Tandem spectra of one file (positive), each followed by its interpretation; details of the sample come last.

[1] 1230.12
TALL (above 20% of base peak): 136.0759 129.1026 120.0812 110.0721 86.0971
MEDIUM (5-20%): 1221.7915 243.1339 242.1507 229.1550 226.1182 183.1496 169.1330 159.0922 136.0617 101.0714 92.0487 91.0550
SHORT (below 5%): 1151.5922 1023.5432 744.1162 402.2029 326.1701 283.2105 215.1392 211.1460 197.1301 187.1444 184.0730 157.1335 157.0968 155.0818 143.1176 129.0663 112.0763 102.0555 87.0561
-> By mass alone: 159.0922 C10H11N2+, 136.0759 C8H10NO+, 101.0714 C4H9N2O+, 91.0550 C7H7+, 86.0971 C5H12N+. Possible markers: 136.0759 (tyrosine immonium). No formula scored well. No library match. It comes off at 9.8 min.

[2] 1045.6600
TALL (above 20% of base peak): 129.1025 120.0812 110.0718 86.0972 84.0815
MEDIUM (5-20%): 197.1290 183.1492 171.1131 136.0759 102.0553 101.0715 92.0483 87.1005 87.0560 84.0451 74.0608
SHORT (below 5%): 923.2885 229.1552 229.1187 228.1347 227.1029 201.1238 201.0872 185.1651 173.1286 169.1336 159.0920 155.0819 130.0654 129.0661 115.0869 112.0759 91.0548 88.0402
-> By mass alone: 136.0759 C8H10NO+, 102.0553 C4H8NO2+, 101.0715 C4H9N2O+, 87.0560 C3H7N2O+, 86.0972 C5H12N+, 84.0815 C5H10N+, 84.0451 C4H6NO+, 74.0608 C3H8NO+. Possible markers: 136.0759 (tyrosine immonium), 86.0972 (leucine or isoleucine immonium), 84.0815 (lysine or pipecolate immonium). No formula scored well. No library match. It comes off at 9.8 min.

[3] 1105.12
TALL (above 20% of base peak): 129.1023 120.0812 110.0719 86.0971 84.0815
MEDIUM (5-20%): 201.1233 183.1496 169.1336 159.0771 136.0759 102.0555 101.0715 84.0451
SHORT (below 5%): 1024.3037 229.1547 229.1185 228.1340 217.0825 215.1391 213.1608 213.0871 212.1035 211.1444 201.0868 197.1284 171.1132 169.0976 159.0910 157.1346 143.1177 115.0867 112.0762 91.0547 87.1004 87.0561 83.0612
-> By mass alone: 159.0771 C6H11N2O3+, 136.0759 C8H10NO+, 102.0555 C4H8NO2+, 101.0715 C4H9N2O+, 86.0971 C5H12N+, 84.0815 C5H10N+, 84.0451 C4H6NO+. Possible markers: 136.0759 (tyrosine immonium), 86.0971 (leucine or isoleucine immonium), 84.0815 (lysine or pipecolate immonium). No formula scored well. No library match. It comes off at 9.8 min.

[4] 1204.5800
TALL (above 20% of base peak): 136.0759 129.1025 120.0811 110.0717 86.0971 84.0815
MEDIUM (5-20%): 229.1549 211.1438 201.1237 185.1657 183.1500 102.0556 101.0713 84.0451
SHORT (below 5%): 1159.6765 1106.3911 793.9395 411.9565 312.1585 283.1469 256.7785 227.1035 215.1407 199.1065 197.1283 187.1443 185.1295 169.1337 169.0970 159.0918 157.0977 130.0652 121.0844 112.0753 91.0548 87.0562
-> By mass alone: 136.0759 C8H10NO+, 110.0717 C5H8N3+, 102.0556 C4H8NO2+, 101.0713 C4H9N2O+, 86.0971 C5H12N+, 84.0815 C5H10N+, 84.0451 C4H6NO+. Possible markers: 136.0759 (tyrosine immonium), 110.0717 (histidine immonium), 86.0971 (leucine or isoleucine immonium). No formula scored well. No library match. It comes off at 9.8 min.

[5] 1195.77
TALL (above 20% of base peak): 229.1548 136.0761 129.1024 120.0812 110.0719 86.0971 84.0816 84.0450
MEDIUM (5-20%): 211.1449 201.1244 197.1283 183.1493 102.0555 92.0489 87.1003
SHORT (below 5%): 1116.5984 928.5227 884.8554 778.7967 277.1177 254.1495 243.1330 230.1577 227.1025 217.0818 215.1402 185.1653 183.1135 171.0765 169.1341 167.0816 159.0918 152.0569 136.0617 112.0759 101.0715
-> By mass alone: 136.0761 C8H10NO+, 102.0555 C4H8NO2+, 86.0971 C5H12N+, 84.0816 C5H10N+, 84.0450 C4H6NO+. Possible markers: 136.0761 (tyrosine immonium), 86.0971 (leucine or isoleucine immonium), 84.0816 (lysine or pipecolate immonium). No formula scored well. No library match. It comes off at 9.8 min.

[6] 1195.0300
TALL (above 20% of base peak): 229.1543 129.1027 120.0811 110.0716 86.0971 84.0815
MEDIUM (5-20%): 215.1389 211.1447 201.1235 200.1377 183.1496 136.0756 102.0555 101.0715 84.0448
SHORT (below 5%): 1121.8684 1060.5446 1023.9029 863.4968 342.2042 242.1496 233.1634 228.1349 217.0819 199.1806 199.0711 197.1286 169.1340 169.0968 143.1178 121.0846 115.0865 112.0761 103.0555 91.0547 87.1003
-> By mass alone: 110.0716 C5H8N3+, 102.0555 C4H8NO2+, 101.0715 C4H9N2O+, 86.0971 C5H12N+, 84.0815 C5H10N+, 84.0448 C4H6NO+. Possible markers: 110.0716 (histidine immonium), 86.0971 (leucine or isoleucine immonium), 84.0815 (lysine or pipecolate immonium). No formula scored well. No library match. It comes off at 9.8 min.

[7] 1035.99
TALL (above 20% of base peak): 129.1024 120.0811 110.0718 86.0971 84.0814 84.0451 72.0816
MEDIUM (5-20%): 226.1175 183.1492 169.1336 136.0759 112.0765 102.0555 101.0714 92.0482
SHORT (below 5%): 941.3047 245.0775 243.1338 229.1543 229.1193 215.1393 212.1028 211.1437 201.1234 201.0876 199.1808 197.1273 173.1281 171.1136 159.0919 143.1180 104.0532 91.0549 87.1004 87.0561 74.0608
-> By mass alone: 136.0759 C8H10NO+, 112.0765 C6H10NO+, 102.0555 C4H8NO2+, 101.0714 C4H9N2O+, 86.0971 C5H12N+, 84.0814 C5H10N+, 84.0451 C4H6NO+, 72.0816 C4H10N+. Possible markers: 136.0759 (tyrosine immonium), 86.0971 (leucine or isoleucine immonium), 84.0814 (lysine or pipecolate immonium). No formula scored well. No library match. It comes off at 9.8 min.

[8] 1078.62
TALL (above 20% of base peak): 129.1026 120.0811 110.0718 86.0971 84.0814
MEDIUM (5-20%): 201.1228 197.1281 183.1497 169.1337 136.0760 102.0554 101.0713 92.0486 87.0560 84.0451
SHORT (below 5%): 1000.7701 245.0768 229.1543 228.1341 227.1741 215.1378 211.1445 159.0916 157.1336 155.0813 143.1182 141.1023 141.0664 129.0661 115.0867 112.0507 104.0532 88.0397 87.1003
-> By mass alone: 136.0760 C8H10NO+, 102.0554 C4H8NO2+, 101.0713 C4H9N2O+, 87.0560 C3H7N2O+, 86.0971 C5H12N+, 84.0814 C5H10N+, 84.0451 C4H6NO+. Possible markers: 136.0760 (tyrosine immonium), 86.0971 (leucine or isoleucine immonium), 84.0814 (lysine or pipecolate immonium). No formula scored well. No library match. It comes off at 9.8 min.

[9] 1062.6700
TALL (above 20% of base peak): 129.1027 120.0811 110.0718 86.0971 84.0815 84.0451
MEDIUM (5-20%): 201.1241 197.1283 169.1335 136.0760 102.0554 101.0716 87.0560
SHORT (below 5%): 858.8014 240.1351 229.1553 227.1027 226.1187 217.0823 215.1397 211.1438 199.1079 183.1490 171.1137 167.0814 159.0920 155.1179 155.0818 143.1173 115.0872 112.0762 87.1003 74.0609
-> By mass alone: 136.0760 C8H10NO+, 102.0554 C4H8NO2+, 101.0716 C4H9N2O+, 87.0560 C3H7N2O+, 86.0971 C5H12N+, 84.0815 C5H10N+, 84.0451 C4H6NO+. Possible markers: 136.0760 (tyrosine immonium), 86.0971 (leucine or isoleucine immonium), 84.0815 (lysine or pipecolate immonium). No formula scored well. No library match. It comes off at 9.8 min.

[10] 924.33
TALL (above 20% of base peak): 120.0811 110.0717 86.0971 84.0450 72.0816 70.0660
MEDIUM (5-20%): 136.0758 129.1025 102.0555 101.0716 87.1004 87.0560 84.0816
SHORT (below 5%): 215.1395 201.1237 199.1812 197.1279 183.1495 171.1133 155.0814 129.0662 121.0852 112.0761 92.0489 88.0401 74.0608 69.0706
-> By mass alone: 110.0717 C5H8N3+, 102.0555 C4H8NO2+, 101.0716 C4H9N2O+, 87.0560 C3H7N2O+, 86.0971 C5H12N+, 84.0816 C5H10N+, 84.0450 C4H6NO+, 72.0816 C4H10N+, 70.0660 C4H8N+. Possible markers: 110.0717 (histidine immonium), 86.0971 (leucine or isoleucine immonium), 84.0816 (lysine or pipecolate immonium). No formula scored well. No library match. It comes off at 9.8 min.

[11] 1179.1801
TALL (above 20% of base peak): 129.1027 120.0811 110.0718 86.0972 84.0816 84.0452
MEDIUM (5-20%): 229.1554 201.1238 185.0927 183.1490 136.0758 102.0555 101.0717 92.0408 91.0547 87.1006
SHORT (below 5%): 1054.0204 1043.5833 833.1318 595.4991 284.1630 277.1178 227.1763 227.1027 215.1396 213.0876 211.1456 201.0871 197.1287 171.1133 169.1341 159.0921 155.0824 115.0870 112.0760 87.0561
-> By mass alone: 102.0555 C4H8NO2+, 101.0717 C4H9N2O+, 91.0547 C7H7+, 86.0972 C5H12N+, 84.0816 C5H10N+, 84.0452 C4H6NO+. Possible markers: 86.0972 (leucine or isoleucine immonium), 84.0816 (lysine or pipecolate immonium), 84.0452 (glutamate or glutamine fragment). No formula scored well. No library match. It comes off at 9.9 min.

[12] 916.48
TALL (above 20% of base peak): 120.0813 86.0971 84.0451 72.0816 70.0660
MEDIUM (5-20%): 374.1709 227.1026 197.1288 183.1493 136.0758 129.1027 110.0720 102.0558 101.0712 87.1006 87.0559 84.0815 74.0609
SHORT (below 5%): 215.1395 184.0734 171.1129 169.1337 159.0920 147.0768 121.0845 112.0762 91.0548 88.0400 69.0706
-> By mass alone: 102.0558 C4H8NO2+, 101.0712 C4H9N2O+, 87.0559 C3H7N2O+, 86.0971 C5H12N+, 84.0815 C5H10N+, 84.0451 C4H6NO+, 74.0609 C3H8NO+, 72.0816 C4H10N+, 70.0660 C4H8N+. Possible markers: 84.0815 (lysine or pipecolate immonium), 84.0451 (glutamate or glutamine fragment), 70.0660 (proline immonium). No formula scored well. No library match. It comes off at 9.9 min.

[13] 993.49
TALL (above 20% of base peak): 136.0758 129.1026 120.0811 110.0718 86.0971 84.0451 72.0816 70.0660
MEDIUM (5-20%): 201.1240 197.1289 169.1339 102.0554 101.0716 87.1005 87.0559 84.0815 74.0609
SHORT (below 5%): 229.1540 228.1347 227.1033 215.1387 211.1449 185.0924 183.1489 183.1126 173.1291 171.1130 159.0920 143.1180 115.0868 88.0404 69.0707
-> By mass alone: 169.1339 C9H17N2O+, 102.0554 C4H8NO2+, 101.0716 C4H9N2O+, 87.0559 C3H7N2O+, 86.0971 C5H12N+, 84.0815 C5H10N+, 84.0451 C4H6NO+, 74.0609 C3H8NO+, 72.0816 C4H10N+, 70.0660 C4H8N+. Possible markers: 86.0971 (leucine or isoleucine immonium), 84.0815 (lysine or pipecolate immonium), 84.0451 (glutamate or glutamine fragment). No formula scored well. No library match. It comes off at 9.9 min.

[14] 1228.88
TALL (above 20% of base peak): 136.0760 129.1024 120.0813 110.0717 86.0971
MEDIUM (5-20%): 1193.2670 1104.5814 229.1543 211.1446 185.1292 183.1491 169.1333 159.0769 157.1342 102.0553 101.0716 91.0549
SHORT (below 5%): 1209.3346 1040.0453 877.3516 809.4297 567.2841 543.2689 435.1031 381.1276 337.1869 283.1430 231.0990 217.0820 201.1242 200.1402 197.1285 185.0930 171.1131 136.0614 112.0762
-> By mass alone: 159.0769 C6H11N2O3+, 157.1342 C8H17N2O+, 136.0760 C8H10NO+, 110.0717 C5H8N3+, 102.0553 C4H8NO2+, 101.0716 C4H9N2O+, 91.0549 C7H7+, 86.0971 C5H12N+. Possible markers: 136.0760 (tyrosine immonium), 110.0717 (histidine immonium), 86.0971 (leucine or isoleucine immonium). No formula scored well. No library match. It comes off at 9.9 min.

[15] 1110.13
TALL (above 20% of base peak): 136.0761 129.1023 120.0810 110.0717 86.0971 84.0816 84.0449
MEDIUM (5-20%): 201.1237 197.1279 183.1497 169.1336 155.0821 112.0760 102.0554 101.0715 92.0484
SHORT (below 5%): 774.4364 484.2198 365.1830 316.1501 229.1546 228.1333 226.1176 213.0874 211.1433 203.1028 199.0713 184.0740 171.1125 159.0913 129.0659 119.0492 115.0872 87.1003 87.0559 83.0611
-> By mass alone: 155.0821 C7H11N2O2+, 136.0761 C8H10NO+, 112.0760 C6H10NO+, 110.0717 C5H8N3+, 102.0554 C4H8NO2+, 101.0715 C4H9N2O+, 86.0971 C5H12N+, 84.0816 C5H10N+, 84.0449 C4H6NO+. Possible markers: 136.0761 (tyrosine immonium), 110.0717 (histidine immonium), 84.0816 (lysine or pipecolate immonium). No formula scored well. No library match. It comes off at 9.9 min.

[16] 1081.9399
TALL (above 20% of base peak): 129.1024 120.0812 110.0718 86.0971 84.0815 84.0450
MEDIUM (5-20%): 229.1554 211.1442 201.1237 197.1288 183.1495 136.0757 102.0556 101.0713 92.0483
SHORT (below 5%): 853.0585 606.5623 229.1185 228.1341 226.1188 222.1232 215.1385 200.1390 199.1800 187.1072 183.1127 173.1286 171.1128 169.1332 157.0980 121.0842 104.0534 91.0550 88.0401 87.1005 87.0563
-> By mass alone: 102.0556 C4H8NO2+, 101.0713 C4H9N2O+, 86.0971 C5H12N+, 84.0815 C5H10N+, 84.0450 C4H6NO+. Possible markers: 86.0971 (leucine or isoleucine immonium), 84.0815 (lysine or pipecolate immonium), 84.0450 (glutamate or glutamine fragment). No formula scored well. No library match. It comes off at 9.9 min.

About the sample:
Sample origin: Nostoc punctiforme
MS platform: Q Exactive
Preparation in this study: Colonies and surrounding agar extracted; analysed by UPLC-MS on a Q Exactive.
Sample metadata: genotype: pks2 knockout; strain: ATCC 29133 (PCC 73102)
Data set: Nostoc punctiforme ATCC 29133
MassIVE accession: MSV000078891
